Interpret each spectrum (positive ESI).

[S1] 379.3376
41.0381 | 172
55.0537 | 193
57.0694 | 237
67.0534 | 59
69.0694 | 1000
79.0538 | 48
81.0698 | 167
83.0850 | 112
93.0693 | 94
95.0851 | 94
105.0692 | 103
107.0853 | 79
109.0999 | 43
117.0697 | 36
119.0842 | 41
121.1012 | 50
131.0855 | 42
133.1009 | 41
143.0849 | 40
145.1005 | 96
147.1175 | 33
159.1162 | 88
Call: Ion formula C28H43+; adduct and structure open. Likely class: Steroids and steroid derivatives. A better scan would help confirm this. Observed at 8.7 min.
Peak formulas, by exact mass: m/z 41.0381 C3H5+ | m/z 55.0537 C4H7+ | m/z 57.0694 C4H9+ | m/z 67.0534 C5H7+ | m/z 69.0694 C5H9+ | m/z 79.0538 C6H7+ | m/z 81.0698 C6H9+ | m/z 83.0850 C6H11+ | m/z 93.0693 C7H9+ | m/z 95.0851 C7H11+ | m/z 105.0692 C8H9+ | m/z 107.0853 C8H11+ | m/z 109.0999 C8H13+ | m/z 119.0842 C9H11+ | m/z 121.1012 C9H13+ | m/z 131.0855 C10H11+ | m/z 133.1009 C10H13+ | m/z 145.1005 C11H13+ | m/z 159.1162 C12H15+
Possible structures (probability): 0.23 Ergosterol, CC(C)C(C)C=CC(C)C1CCC2C3=CC=C4CC(O)CCC4(C)C3CCC21C as [M+H-H2O]+ | 0.07 CC(C)C(C)C=CC(C)C1CCC2C3C(O)C=C4CC(O)CCC4(C)C3CCC12C as [M+H-2H2O]+ | 0.04 CC1=C(C=CC2=CCCC3(C)C2CCC3C(C)C=CC(C)C(C)C)CC(O)CC1 as [M+H-H2O]+ | 0.03 ergosta-7,22-diene-3beta,6beta-diol, CC(C)C(C)C=CC(C)C1CCC2C3=CC(O)C4CC(O)CCC4(C)C3CCC21C as [M+H-2H2O]+ | 0.63 not listed

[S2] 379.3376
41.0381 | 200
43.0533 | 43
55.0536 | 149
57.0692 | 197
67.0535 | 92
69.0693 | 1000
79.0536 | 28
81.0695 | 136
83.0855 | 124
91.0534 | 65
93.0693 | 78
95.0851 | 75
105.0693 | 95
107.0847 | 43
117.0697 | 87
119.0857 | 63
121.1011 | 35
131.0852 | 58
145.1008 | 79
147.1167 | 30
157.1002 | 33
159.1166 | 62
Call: Ion formula C28H43+; adduct and structure open. A better scan would help confirm this. Observed at 8.6 min.
Peak formulas, by exact mass: m/z 41.0381 C3H5+ | m/z 43.0533 C3H7+ | m/z 55.0536 C4H7+ | m/z 57.0692 C4H9+ | m/z 67.0535 C5H7+ | m/z 69.0693 C5H9+ | m/z 81.0695 C6H9+ | m/z 83.0855 C6H11+ | m/z 91.0534 C7H7+ | m/z 93.0693 C7H9+ | m/z 95.0851 C7H11+ | m/z 105.0693 C8H9+ | m/z 107.0847 C8H11+ | m/z 117.0697 C9H9+ | m/z 119.0857 C9H11+ | m/z 131.0852 C10H11+ | m/z 145.1008 C11H13+ | m/z 159.1166 C12H15+
Possible structures (probability): 0.23 Ergosterol, CC(C)C(C)C=CC(C)C1CCC2C3=CC=C4CC(O)CCC4(C)C3CCC21C as [M+H-H2O]+ | 0.07 CC(C)C(C)C=CC(C)C1CCC2C3C(O)C=C4CC(O)CCC4(C)C3CCC12C as [M+H-2H2O]+ | 0.04 CC1=C(C=CC2=CCCC3(C)C2CCC3C(C)C=CC(C)C(C)C)CC(O)CC1 as [M+H-H2O]+ | 0.03 ergosta-7,22-diene-3beta,6beta-diol, CC(C)C(C)C=CC(C)C1CCC2C3=CC(O)C4CC(O)CCC4(C)C3CCC21C as [M+H-2H2O]+ | 0.63 not listed

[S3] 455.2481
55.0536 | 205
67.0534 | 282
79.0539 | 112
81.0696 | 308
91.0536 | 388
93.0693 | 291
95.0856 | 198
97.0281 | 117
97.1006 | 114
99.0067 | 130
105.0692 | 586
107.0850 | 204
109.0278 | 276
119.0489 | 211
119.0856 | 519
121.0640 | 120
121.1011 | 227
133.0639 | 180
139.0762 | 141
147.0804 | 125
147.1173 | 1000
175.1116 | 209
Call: Candidate ion formulas, none certain: C27H35O6+, score 0.15; C24H39O6S+, score 0.10. By mass alone: 147.1173 C11H15+, 121.1011 C9H13+, 119.0856 C9H11+, 107.0850 C8H11+, 105.0692 C8H9+, 99.0067 C4H3O3+, 97.1006 C7H13+, 95.0856 C7H11+, 93.0693 C7H9+, 91.0536 C7H7+, 81.0696 C6H9+, 79.0539 C6H7+, 67.0534 C5H7+, 55.0536 C4H7+. Observed at 8.7 min.

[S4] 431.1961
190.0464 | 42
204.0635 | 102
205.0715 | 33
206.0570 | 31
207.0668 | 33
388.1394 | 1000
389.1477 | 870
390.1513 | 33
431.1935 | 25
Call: Likely formula C24H28N2O4 ([M+Na]+, ion C24H28N2NaO4+). Another ion of the same compound would help confirm this. Observed at 8.6 min.
Peak formulas, by exact mass: m/z 190.0464 C8H9NNaO3+ | m/z 204.0635 C9H11NNaO3+ | m/z 388.1394 C21H21N2NaO4+• | m/z 389.1477 C21H22N2NaO4+ loss of C3H6 | m/z 431.1935 C24H28N2NaO4+ precursor

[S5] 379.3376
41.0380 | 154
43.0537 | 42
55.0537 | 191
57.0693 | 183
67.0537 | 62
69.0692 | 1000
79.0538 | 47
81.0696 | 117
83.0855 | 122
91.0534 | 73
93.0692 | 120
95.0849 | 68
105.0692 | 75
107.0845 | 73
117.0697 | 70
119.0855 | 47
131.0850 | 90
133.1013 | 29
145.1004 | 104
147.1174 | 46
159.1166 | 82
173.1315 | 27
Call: Ion formula C28H43+; adduct and structure open. Likely class: Steroids and steroid derivatives. A better scan would help confirm this. Observed at 8.6 min.
Peak formulas, by exact mass: m/z 41.0380 C3H5+ | m/z 43.0537 C3H7+ | m/z 55.0537 C4H7+ | m/z 57.0693 C4H9+ | m/z 67.0537 C5H7+ | m/z 69.0692 C5H9+ | m/z 79.0538 C6H7+ | m/z 81.0696 C6H9+ | m/z 83.0855 C6H11+ | m/z 91.0534 C7H7+ | m/z 93.0692 C7H9+ | m/z 95.0849 C7H11+ | m/z 105.0692 C8H9+ | m/z 107.0845 C8H11+ | m/z 117.0697 C9H9+ | m/z 119.0855 C9H11+ | m/z 131.0850 C10H11+ | m/z 145.1004 C11H13+ | m/z 147.1174 C11H15+ | m/z 159.1166 C12H15+
Possible structures (probability): 0.23 Ergosterol, CC(C)C(C)C=CC(C)C1CCC2C3=CC=C4CC(O)CCC4(C)C3CCC21C as [M+H-H2O]+ | 0.07 CC(C)C(C)C=CC(C)C1CCC2C3C(O)C=C4CC(O)CCC4(C)C3CCC12C as [M+H-2H2O]+ | 0.04 CC1=C(C=CC2=CCCC3(C)C2CCC3C(C)C=CC(C)C(C)C)CC(O)CC1 as [M+H-H2O]+ | 0.03 ergosta-7,22-diene-3beta,6beta-diol, CC(C)C(C)C=CC(C)C1CCC2C3=CC(O)C4CC(O)CCC4(C)C3CCC21C as [M+H-2H2O]+ | 0.63 not listed

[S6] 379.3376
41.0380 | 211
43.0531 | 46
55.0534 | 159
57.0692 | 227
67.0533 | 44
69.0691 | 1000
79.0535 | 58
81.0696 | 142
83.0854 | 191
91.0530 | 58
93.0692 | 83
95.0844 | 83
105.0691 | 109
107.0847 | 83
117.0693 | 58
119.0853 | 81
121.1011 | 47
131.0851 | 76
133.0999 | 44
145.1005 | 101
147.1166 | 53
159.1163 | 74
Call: Ion formula C28H43+; adduct and structure open. Likely class: Steroids and steroid derivatives. A better scan would help confirm this. Observed at 8.7 min.
Peak formulas, by exact mass: m/z 41.0380 C3H5+ | m/z 43.0531 C3H7+ | m/z 55.0534 C4H7+ | m/z 57.0692 C4H9+ | m/z 67.0533 C5H7+ | m/z 69.0691 C5H9+ | m/z 79.0535 C6H7+ | m/z 81.0696 C6H9+ | m/z 83.0854 C6H11+ | m/z 91.0530 C7H7+ | m/z 93.0692 C7H9+ | m/z 95.0844 C7H11+ | m/z 105.0691 C8H9+ | m/z 107.0847 C8H11+ | m/z 117.0693 C9H9+ | m/z 119.0853 C9H11+ | m/z 121.1011 C9H13+ | m/z 131.0851 C10H11+ | m/z 133.0999 C10H13+ | m/z 145.1005 C11H13+ | m/z 147.1166 C11H15+ | m/z 159.1163 C12H15+
Possible structures (probability): 0.23 Ergosterol, CC(C)C(C)C=CC(C)C1CCC2C3=CC=C4CC(O)CCC4(C)C3CCC21C as [M+H-H2O]+ | 0.07 CC(C)C(C)C=CC(C)C1CCC2C3C(O)C=C4CC(O)CCC4(C)C3CCC12C as [M+H-2H2O]+ | 0.04 CC1=C(C=CC2=CCCC3(C)C2CCC3C(C)C=CC(C)C(C)C)CC(O)CC1 as [M+H-H2O]+ | 0.03 ergosta-7,22-diene-3beta,6beta-diol, CC(C)C(C)C=CC(C)C1CCC2C3=CC(O)C4CC(O)CCC4(C)C3CCC21C as [M+H-2H2O]+ | 0.63 not listed

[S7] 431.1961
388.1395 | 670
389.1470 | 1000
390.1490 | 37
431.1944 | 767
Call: Likely formula C24H28N2O4 ([M+Na]+, ion C24H28N2NaO4+). Another ion of the same compound would help confirm this. Observed at 8.6 min.
Peak formulas, by exact mass: m/z 388.1395 C21H21N2NaO4+• | m/z 389.1470 C21H22N2NaO4+ loss of C3H6 | m/z 431.1944 C24H28N2NaO4+ precursor

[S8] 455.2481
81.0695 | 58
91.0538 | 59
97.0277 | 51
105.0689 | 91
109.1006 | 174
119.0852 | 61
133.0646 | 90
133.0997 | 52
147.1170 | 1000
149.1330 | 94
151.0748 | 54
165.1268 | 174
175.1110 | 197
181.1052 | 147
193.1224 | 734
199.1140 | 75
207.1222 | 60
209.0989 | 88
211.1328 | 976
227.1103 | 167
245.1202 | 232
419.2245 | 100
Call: Candidate ion formulas, none certain: C24H39O6S+, score 0.19. Mass differences fit 2 H2O to 419.2245. By mass alone: 147.1170 C11H15+, 119.0852 C9H11+, 109.1006 C8H13+, 105.0689 C8H9+, 91.0538 C7H7+, 81.0695 C6H9+. Observed at 8.7 min.

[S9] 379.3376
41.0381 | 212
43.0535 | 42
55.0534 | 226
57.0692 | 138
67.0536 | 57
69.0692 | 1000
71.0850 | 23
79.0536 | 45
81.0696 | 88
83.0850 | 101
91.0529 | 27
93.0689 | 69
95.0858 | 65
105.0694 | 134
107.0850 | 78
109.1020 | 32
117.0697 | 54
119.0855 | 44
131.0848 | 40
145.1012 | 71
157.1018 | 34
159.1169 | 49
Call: Ion formula C28H43+; adduct and structure open. Likely class: Steroids and steroid derivatives. A better scan would help confirm this. Observed at 8.8 min.
Peak formulas, by exact mass: m/z 41.0381 C3H5+ | m/z 43.0535 C3H7+ | m/z 55.0534 C4H7+ | m/z 57.0692 C4H9+ | m/z 67.0536 C5H7+ | m/z 69.0692 C5H9+ | m/z 79.0536 C6H7+ | m/z 81.0696 C6H9+ | m/z 83.0850 C6H11+ | m/z 93.0689 C7H9+ | m/z 95.0858 C7H11+ | m/z 105.0694 C8H9+ | m/z 107.0850 C8H11+ | m/z 117.0697 C9H9+ | m/z 119.0855 C9H11+ | m/z 145.1012 C11H13+ | m/z 159.1169 C12H15+
Possible structures (probability): 0.23 Ergosterol, CC(C)C(C)C=CC(C)C1CCC2C3=CC=C4CC(O)CCC4(C)C3CCC21C as [M+H-H2O]+ | 0.07 CC(C)C(C)C=CC(C)C1CCC2C3C(O)C=C4CC(O)CCC4(C)C3CCC12C as [M+H-2H2O]+ | 0.04 CC1=C(C=CC2=CCCC3(C)C2CCC3C(C)C=CC(C)C(C)C)CC(O)CC1 as [M+H-H2O]+ | 0.03 ergosta-7,22-diene-3beta,6beta-diol, CC(C)C(C)C=CC(C)C1CCC2C3=CC(O)C4CC(O)CCC4(C)C3CCC21C as [M+H-2H2O]+ | 0.63 not listed

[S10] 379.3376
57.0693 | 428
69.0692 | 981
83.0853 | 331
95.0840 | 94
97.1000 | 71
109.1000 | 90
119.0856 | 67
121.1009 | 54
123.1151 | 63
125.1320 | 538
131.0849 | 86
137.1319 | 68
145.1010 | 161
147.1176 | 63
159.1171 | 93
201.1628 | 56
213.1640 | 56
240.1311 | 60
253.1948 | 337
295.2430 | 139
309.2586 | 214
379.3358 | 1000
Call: [M+H-H2O]+ of C28H44O, probably Ergosterol, CC(C)C(C)C=CC(C)C1CCC2C3=CC=C4CC(O)CCC4(C)C3CCC21C. Likely class: Steroids and steroid derivatives. Observed at 8.8 min.
Peak formulas, by exact mass: m/z 57.0693 C4H9+ | m/z 69.0692 C5H9+ | m/z 83.0853 C6H11+ | m/z 97.1000 C7H13+ (*C=CC(C)C(C)C) | m/z 109.1000 C8H13+ | m/z 119.0856 C9H11+ | m/z 121.1009 C9H13+ | m/z 125.1320 C9H17+ (*C(C)C=CC(C)C(C)C) | m/z 131.0849 C10H11+ | m/z 137.1319 C10H17+ | m/z 145.1010 C11H13+ | m/z 159.1171 C12H15+ | m/z 201.1628 C15H21+ | m/z 213.1640 C16H21+ | m/z 253.1948 C19H25+ | m/z 309.2586 C23H33+ loss of C5H10 | m/z 379.3358 C28H43+ precursor
Possible structures for C28H44O [M+H-H2O]+ (probability): 0.71 Ergosterol, CC(C)C(C)C=CC(C)C1CCC2C3=CC=C4CC(O)CCC4(C)C3CCC21C | 0.29 not listed

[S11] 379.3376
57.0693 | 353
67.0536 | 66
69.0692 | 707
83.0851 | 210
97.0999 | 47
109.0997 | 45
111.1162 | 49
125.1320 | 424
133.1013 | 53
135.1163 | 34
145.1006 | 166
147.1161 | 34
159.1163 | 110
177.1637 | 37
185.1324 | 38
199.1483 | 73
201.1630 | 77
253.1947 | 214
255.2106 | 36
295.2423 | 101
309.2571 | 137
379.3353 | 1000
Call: [M+H-H2O]+ of C28H44O, probably Ergosterol, CC(C)C(C)C=CC(C)C1CCC2C3=CC=C4CC(O)CCC4(C)C3CCC21C. Likely class: Steroids and steroid derivatives. Observed at 8.6 min.
Peak formulas, by exact mass: m/z 57.0693 C4H9+ | m/z 67.0536 C5H7+ | m/z 69.0692 C5H9+ | m/z 83.0851 C6H11+ | m/z 111.1162 C8H15+ | m/z 125.1320 C9H17+ (*C(C)C=CC(C)C(C)C) | m/z 133.1013 C10H13+ | m/z 135.1163 C10H15+ | m/z 145.1006 C11H13+ | m/z 147.1161 C11H15+ | m/z 159.1163 C12H15+ | m/z 177.1637 C13H21+ | m/z 185.1324 C14H17+ | m/z 199.1483 C15H19+ | m/z 201.1630 C15H21+ | m/z 253.1947 C19H25+ | m/z 255.2106 C19H27+ | m/z 295.2423 C22H31+ loss of C6H12 | m/z 309.2571 C23H33+ loss of C5H10 | m/z 379.3353 C28H43+ precursor
Possible structures for C28H44O [M+H-H2O]+ (probability): 0.71 Ergosterol, CC(C)C(C)C=CC(C)C1CCC2C3=CC=C4CC(O)CCC4(C)C3CCC21C | 0.29 not listed

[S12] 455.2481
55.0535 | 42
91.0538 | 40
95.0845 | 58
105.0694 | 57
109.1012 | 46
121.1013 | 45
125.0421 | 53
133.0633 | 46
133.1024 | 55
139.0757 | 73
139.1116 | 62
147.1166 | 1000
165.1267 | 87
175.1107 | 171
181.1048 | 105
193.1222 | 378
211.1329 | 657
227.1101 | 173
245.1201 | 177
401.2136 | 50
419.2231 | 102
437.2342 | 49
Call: Candidate ion formulas, none certain: C24H39O6S+, score 0.85. Assuming C24H39O6S+: assigned ions: 437.2342 C24H37O5S+, 419.2231 C24H35O4S+, 401.2136 C24H33O3S+, 245.1201 C12H21O3S+, 227.1101 C12H19O2S+, 211.1329 C12H19O3+, 193.1222 C12H17O2+, 181.1048 C11H17S+, 175.1107 C12H15O+, 165.1267 C11H17O+, 147.1166 C11H15+, 139.1116 C9H15O+, 139.0757 C8H11O2+, 125.0421 C7H9S+, 121.1013 C9H13+, 109.1012 C8H13+, 105.0694 C8H9+, 95.0845 C7H11+, 55.0535 C4H7+. Mass differences fit 2 H2O to 419.2231. Observed at 8.8 min.

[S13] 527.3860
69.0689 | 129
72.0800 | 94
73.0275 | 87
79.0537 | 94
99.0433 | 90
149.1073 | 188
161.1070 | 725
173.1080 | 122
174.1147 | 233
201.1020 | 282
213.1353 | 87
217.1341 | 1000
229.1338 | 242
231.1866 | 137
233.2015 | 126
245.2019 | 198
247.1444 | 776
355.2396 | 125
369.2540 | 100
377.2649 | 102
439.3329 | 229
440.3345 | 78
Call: By mass alone: 161.1070 C10H13N2+, 149.1073 C9H13N2+, 79.0537 C6H7+, 73.0275 C3H5O2+, 72.0800 C4H10N+, 69.0689 C5H9+. Observed at 8.6 min.

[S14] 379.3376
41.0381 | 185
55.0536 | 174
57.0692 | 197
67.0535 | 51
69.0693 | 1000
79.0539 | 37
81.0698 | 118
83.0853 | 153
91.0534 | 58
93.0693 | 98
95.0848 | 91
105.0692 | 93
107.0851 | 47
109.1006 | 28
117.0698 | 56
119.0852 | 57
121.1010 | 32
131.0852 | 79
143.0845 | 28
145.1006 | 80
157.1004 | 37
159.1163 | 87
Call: Ion formula C28H43+; adduct and structure open. Likely class: Steroids and steroid derivatives. A better scan would help confirm this. Observed at 8.5 min.
Peak formulas, by exact mass: m/z 41.0381 C3H5+ | m/z 55.0536 C4H7+ | m/z 57.0692 C4H9+ | m/z 67.0535 C5H7+ | m/z 69.0693 C5H9+ | m/z 81.0698 C6H9+ | m/z 83.0853 C6H11+ | m/z 91.0534 C7H7+ | m/z 93.0693 C7H9+ | m/z 95.0848 C7H11+ | m/z 105.0692 C8H9+ | m/z 107.0851 C8H11+ | m/z 117.0698 C9H9+ | m/z 119.0852 C9H11+ | m/z 131.0852 C10H11+ | m/z 145.1006 C11H13+ | m/z 159.1163 C12H15+
Possible structures (probability): 0.23 Ergosterol, CC(C)C(C)C=CC(C)C1CCC2C3=CC=C4CC(O)CCC4(C)C3CCC21C as [M+H-H2O]+ | 0.07 CC(C)C(C)C=CC(C)C1CCC2C3C(O)C=C4CC(O)CCC4(C)C3CCC12C as [M+H-2H2O]+ | 0.04 CC1=C(C=CC2=CCCC3(C)C2CCC3C(C)C=CC(C)C(C)C)CC(O)CC1 as [M+H-H2O]+ | 0.03 ergosta-7,22-diene-3beta,6beta-diol, CC(C)C(C)C=CC(C)C1CCC2C3=CC(O)C4CC(O)CCC4(C)C3CCC21C as [M+H-2H2O]+ | 0.63 not listed

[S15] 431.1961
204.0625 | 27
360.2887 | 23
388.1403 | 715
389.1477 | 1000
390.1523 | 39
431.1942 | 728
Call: Likely formula C24H28N2O4 ([M+Na]+, ion C24H28N2NaO4+). Another ion of the same compound would help confirm this. Observed at 8.6 min.
Peak formulas, by exact mass: m/z 388.1403 C21H21N2NaO4+• | m/z 389.1477 C21H22N2NaO4+ loss of C3H6 | m/z 431.1942 C24H28N2NaO4+ precursor

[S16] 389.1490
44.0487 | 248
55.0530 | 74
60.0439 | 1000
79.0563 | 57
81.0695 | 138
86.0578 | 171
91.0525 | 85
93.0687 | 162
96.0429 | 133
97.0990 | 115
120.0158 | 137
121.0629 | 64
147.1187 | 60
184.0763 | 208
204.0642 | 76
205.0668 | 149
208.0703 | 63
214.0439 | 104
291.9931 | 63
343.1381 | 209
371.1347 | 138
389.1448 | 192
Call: Likely formula C21H22N2O4 ([M+Na]+, ion C21H22N2NaO4+). Another ion of the same compound would help confirm this. Observed at 8.6 min.
Peak formulas, by exact mass: m/z 44.0487 C2H6N+ | m/z 60.0439 C2H6NO+ | m/z 81.0695 C6H9+ | m/z 93.0687 C7H9+ | m/z 121.0629 C6H10NaO+ | m/z 204.0642 C11H10NO3+ | m/z 371.1347 C21H20N2NaO3+ loss of H2O | m/z 389.1448 C21H22N2NaO4+ precursor

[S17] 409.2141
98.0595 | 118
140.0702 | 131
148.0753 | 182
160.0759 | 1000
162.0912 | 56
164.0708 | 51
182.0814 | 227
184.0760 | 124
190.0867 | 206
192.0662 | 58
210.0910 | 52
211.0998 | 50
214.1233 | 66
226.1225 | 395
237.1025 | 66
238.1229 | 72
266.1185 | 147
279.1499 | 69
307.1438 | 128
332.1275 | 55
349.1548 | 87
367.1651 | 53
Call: Likely formula C24H28N2O4 ([M+H]+, ion C24H29N2O4+). Observed at 8.6 min.
Peak formulas, by exact mass: m/z 98.0595 C5H8NO+ | m/z 140.0702 C7H10NO2+ | m/z 148.0753 C9H10NO+ | m/z 160.0759 C10H10NO+ | m/z 162.0912 C10H12NO+ | m/z 164.0708 C9H10NO2+ | m/z 182.0814 C9H12NO3+ | m/z 184.0760 C12H10NO+ | m/z 190.0867 C11H12NO2+ | m/z 210.0910 C14H12NO+ | m/z 226.1225 C15H16NO+ | m/z 237.1025 C15H13N2O+ | m/z 238.1229 C16H16NO+ | m/z 279.1499 C18H19N2O+ | m/z 307.1438 C19H19N2O2+ | m/z 332.1275 C21H18NO3+ loss of C3H11NO | m/z 349.1548 C21H21N2O3+ loss of C3H8O | m/z 367.1651 C21H23N2O4+ loss of C3H6

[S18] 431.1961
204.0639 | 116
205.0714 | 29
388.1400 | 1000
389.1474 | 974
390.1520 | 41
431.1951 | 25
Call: Likely formula C24H28N2O4 ([M+Na]+, ion C24H28N2NaO4+). Another ion of the same compound would help confirm this. Observed at 8.6 min.
Peak formulas, by exact mass: m/z 204.0639 C11H10NO3+ | m/z 388.1400 C21H21N2NaO4+• | m/z 389.1474 C21H22N2NaO4+ loss of C3H6 | m/z 431.1951 C24H28N2NaO4+ precursor

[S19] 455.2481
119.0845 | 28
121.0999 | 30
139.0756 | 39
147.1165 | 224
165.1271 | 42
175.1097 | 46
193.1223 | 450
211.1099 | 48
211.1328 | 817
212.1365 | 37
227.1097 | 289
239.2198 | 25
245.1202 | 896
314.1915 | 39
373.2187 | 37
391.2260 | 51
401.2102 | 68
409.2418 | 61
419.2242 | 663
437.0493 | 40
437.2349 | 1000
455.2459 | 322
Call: Mass differences fit H2O to 437.2349, 2 H2O to 419.2242. By mass alone: 147.1165 C11H15+. Observed at 8.8 min.

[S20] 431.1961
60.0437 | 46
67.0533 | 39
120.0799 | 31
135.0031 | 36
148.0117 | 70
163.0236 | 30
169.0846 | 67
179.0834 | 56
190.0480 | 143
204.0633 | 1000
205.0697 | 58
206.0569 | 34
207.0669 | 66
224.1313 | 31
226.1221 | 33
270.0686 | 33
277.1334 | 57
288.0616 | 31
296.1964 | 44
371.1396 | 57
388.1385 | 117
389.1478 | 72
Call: Likely formula C24H28N2O4 ([M+Na]+, ion C24H28N2NaO4+). Another ion of the same compound would help confirm this. Observed at 8.6 min.
Peak formulas, by exact mass: m/z 60.0437 C2H6NO+ | m/z 169.0846 C9H13O3+ | m/z 190.0480 C8H9NNaO3+ | m/z 204.0633 C9H11NNaO3+ | m/z 277.1334 C18H17N2O+ | m/z 388.1385 C21H21N2NaO4+• | m/z 389.1478 C21H22N2NaO4+ loss of C3H6

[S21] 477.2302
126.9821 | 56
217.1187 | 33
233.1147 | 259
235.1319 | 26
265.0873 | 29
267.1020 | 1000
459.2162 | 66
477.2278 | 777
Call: Candidate ion formulas, none certain: C24H38NaO6S+, score 0.30. Observed at 8.7 min.

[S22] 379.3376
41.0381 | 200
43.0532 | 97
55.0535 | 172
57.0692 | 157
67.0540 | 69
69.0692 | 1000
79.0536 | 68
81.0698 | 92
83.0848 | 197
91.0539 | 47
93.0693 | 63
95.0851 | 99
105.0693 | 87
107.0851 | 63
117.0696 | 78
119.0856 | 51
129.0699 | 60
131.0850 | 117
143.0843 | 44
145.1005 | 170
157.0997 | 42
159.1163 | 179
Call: Ion formula C28H43+; adduct and structure open. Likely class: Steroids and steroid derivatives. A better scan would help confirm this. Observed at 8.7 min.
Peak formulas, by exact mass: m/z 41.0381 C3H5+ | m/z 43.0532 C3H7+ | m/z 55.0535 C4H7+ | m/z 57.0692 C4H9+ | m/z 67.0540 C5H7+ | m/z 69.0692 C5H9+ | m/z 79.0536 C6H7+ | m/z 81.0698 C6H9+ | m/z 83.0848 C6H11+ | m/z 91.0539 C7H7+ | m/z 93.0693 C7H9+ | m/z 95.0851 C7H11+ | m/z 105.0693 C8H9+ | m/z 107.0851 C8H11+ | m/z 117.0696 C9H9+ | m/z 119.0856 C9H11+ | m/z 129.0699 C10H9+ | m/z 131.0850 C10H11+ | m/z 143.0843 C11H11+ | m/z 145.1005 C11H13+ | m/z 159.1163 C12H15+
Possible structures (probability): 0.23 Ergosterol, CC(C)C(C)C=CC(C)C1CCC2C3=CC=C4CC(O)CCC4(C)C3CCC21C as [M+H-H2O]+ | 0.07 CC(C)C(C)C=CC(C)C1CCC2C3C(O)C=C4CC(O)CCC4(C)C3CCC12C as [M+H-2H2O]+ | 0.04 CC1=C(C=CC2=CCCC3(C)C2CCC3C(C)C=CC(C)C(C)C)CC(O)CC1 as [M+H-H2O]+ | 0.03 ergosta-7,22-diene-3beta,6beta-diol, CC(C)C(C)C=CC(C)C1CCC2C3=CC(O)C4CC(O)CCC4(C)C3CCC21C as [M+H-2H2O]+ | 0.63 not listed

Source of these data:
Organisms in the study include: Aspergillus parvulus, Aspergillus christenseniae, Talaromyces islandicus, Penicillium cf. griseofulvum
Mass spectrometer: 6545 Q-TOF LC/MS
Project: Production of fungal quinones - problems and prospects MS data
